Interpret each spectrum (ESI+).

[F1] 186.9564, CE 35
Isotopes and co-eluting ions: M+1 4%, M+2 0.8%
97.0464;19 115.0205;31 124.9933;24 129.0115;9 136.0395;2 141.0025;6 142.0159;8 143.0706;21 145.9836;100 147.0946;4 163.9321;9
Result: Reads as inorganic or metal-containing ion. A better scan would help confirm this. Estimated probability 0.78. It comes off at 10.6 min.

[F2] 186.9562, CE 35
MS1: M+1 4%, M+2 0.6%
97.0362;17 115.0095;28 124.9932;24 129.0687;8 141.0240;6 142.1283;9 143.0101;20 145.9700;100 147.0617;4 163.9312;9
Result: Reads as inorganic or metal-containing ion. A better scan would help confirm this. Estimated probability 0.78. It comes off at 10.7 min.

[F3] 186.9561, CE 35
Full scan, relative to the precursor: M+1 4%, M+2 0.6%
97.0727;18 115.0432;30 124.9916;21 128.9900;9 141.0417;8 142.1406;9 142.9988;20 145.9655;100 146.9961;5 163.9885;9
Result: Reads as inorganic or metal-containing ion. A better scan would help confirm this. Estimated probability 0.78. It comes off at 10.6 min.

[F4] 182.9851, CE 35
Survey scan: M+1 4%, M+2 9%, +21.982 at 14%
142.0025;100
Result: Reads as inorganic or metal-containing ion. A better scan would help confirm this. Estimated probability 0.78. It comes off at 10.8 min.

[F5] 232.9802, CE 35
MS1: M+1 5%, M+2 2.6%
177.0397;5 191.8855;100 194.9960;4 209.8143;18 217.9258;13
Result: Reads as inorganic or metal-containing ion. Estimated probability 0.65. It comes off at 10.9 min.

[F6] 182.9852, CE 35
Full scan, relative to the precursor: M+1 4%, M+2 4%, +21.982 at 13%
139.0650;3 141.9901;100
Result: Reads as inorganic or metal-containing ion. A better scan would help confirm this. Estimated probability 0.78. It comes off at 10.8 min.

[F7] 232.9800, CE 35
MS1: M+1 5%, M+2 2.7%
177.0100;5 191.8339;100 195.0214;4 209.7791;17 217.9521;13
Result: Reads as inorganic or metal-containing ion. A better scan would help confirm this. Estimated probability 0.78. It comes off at 10.7 min.

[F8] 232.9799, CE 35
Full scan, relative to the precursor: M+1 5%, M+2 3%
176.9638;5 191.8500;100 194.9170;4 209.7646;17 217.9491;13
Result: Reads as inorganic or metal-containing ion. A better scan would help confirm this. Estimated probability 0.78. It comes off at 10.6 min.

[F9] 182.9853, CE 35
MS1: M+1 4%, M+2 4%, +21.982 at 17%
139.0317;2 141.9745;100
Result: Reads as inorganic or metal-containing ion. A better scan would help confirm this. Estimated probability 0.78. It comes off at 10.6 min.

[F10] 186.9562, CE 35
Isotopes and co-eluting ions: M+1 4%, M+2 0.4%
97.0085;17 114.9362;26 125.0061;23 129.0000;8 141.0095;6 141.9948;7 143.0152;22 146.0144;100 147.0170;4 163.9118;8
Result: Reads as inorganic or metal-containing ion. A better scan would help confirm this. Estimated probability 0.78. It comes off at 10.7 min.

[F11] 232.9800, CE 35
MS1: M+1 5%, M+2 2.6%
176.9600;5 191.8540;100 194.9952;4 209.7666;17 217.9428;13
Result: Reads as inorganic or metal-containing ion. Estimated probability 0.65. It comes off at 10.8 min.

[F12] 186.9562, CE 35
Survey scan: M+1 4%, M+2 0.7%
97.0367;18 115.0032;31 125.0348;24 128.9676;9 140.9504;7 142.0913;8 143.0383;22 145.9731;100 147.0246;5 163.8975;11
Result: Reads as inorganic or metal-containing ion. A better scan would help confirm this. Estimated probability 0.78. It comes off at 10.8 min.

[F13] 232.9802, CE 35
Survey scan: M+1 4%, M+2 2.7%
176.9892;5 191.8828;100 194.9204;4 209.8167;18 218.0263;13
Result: Reads as inorganic or metal-containing ion. Estimated probability 0.80. It comes off at 10.6 min.

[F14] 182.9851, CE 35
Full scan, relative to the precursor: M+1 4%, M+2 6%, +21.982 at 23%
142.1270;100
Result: Reads as inorganic or metal-containing ion. A better scan would help confirm this. Estimated probability 0.78. It comes off at 10.7 min.

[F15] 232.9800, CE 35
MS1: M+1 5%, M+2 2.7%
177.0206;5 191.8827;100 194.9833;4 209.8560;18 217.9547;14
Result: Reads as inorganic or metal-containing ion. A better scan would help confirm this. Estimated probability 0.78. It comes off at 10.8 min.

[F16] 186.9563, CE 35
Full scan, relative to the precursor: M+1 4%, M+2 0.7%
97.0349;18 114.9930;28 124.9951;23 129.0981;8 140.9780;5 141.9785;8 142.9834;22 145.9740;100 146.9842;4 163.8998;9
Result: Reads as inorganic or metal-containing ion. A better scan would help confirm this. Estimated probability 0.78. It comes off at 10.8 min.

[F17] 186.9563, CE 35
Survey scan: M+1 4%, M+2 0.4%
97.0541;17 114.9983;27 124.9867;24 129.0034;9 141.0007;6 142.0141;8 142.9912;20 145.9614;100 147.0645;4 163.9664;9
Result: Reads as inorganic or metal-containing ion. A better scan would help confirm this. Estimated probability 0.78. It comes off at 10.9 min.

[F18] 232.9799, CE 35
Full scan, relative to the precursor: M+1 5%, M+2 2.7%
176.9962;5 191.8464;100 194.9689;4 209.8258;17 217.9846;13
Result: Reads as inorganic or metal-containing ion. Estimated probability 0.80. It comes off at 10.7 min.

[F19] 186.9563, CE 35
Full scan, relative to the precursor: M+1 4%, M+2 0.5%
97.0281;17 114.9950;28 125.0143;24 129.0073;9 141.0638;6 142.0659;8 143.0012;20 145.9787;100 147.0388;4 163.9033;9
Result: Reads as inorganic or metal-containing ion. A better scan would help confirm this. Estimated probability 0.78. It comes off at 10.7 min.

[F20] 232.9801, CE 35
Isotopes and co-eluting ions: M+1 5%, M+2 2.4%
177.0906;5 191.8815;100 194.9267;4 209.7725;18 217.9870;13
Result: Reads as inorganic or metal-containing ion. A better scan would help confirm this. Estimated probability 0.78. It comes off at 10.7 min.

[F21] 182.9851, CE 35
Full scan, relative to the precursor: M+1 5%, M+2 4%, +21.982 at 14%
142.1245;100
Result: Reads as inorganic or metal-containing ion. A better scan would help confirm this. Estimated probability 0.78. It comes off at 10.8 min.

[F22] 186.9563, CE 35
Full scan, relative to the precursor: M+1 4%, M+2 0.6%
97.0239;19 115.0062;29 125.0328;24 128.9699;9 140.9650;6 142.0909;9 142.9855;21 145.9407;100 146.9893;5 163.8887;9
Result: Reads as inorganic or metal-containing ion. A better scan would help confirm this. Estimated probability 0.78. It comes off at 10.6 min.

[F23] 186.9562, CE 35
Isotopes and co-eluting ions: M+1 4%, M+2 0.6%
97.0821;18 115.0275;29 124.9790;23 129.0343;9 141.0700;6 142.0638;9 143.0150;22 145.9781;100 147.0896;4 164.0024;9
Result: Reads as inorganic or metal-containing ion. Estimated probability 0.80. It comes off at 10.8 min.

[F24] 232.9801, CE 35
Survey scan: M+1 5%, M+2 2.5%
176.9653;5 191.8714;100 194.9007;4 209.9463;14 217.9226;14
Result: Reads as inorganic or metal-containing ion. A better scan would help confirm this. Estimated probability 0.78. It comes off at 10.6 min.

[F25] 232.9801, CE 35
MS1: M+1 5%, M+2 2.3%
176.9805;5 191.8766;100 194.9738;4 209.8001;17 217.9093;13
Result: Reads as inorganic or metal-containing ion. A better scan would help confirm this. Estimated probability 0.78. It comes off at 10.8 min.

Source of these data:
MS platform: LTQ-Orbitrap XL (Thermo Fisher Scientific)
Sample: blank or medium control
Data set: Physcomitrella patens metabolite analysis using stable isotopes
